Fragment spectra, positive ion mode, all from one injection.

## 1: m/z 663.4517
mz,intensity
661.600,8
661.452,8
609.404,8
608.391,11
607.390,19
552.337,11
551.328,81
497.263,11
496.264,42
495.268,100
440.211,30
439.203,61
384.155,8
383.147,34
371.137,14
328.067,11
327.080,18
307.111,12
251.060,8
Likely Tris(2,4-di-tert-butylphenyl)phosphate, CC(C)(C)c1ccc(OP(=O)(Oc2ccc(C(C)(C)C)cc2C(C)(C)C)Oc2ccc(C(C)(C)C)cc2C(C)(C)C)c(C(C)(C)C)c1 (C42H63O4P, [M+H]+). RT = 461 s.
Candidates for C42H63O4P [M+H]+, with the chance of each: Tris(2,4-di-tert-butylphenyl)phosphate, CC(C)(C)c1ccc(OP(=O)(Oc2ccc(C(C)(C)C)cc2C(C)(C)C)Oc2ccc(C(C)(C)C)cc2C(C)(C)C)c(C(C)(C)C)c1, p=0.81; none of these, p=0.19

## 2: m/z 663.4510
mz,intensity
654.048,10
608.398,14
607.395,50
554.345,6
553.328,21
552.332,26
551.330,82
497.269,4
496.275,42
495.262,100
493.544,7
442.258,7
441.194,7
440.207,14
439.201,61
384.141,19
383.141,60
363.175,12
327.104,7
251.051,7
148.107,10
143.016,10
Likely Tris(2,4-di-tert-butylphenyl)phosphate, CC(C)(C)c1ccc(OP(=O)(Oc2ccc(C(C)(C)C)cc2C(C)(C)C)Oc2ccc(C(C)(C)C)cc2C(C)(C)C)c(C(C)(C)C)c1 (C42H63O4P, [M+H]+). Likely class: Organic phosphoric acids and derivatives. RT = 463 s.
Candidates for C42H63O4P [M+H]+, with the chance of each: Tris(2,4-di-tert-butylphenyl)phosphate, CC(C)(C)c1ccc(OP(=O)(Oc2ccc(C(C)(C)C)cc2C(C)(C)C)Oc2ccc(C(C)(C)C)cc2C(C)(C)C)c(C(C)(C)C)c1, p=0.82; none of these, p=0.18

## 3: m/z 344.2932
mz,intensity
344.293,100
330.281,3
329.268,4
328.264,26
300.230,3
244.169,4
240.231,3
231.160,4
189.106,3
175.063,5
Tentative composition C23H38NO+. RT = 451 s

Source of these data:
Organism: Pseudomonas aeruginosa
MS platform: microTOF LC
Study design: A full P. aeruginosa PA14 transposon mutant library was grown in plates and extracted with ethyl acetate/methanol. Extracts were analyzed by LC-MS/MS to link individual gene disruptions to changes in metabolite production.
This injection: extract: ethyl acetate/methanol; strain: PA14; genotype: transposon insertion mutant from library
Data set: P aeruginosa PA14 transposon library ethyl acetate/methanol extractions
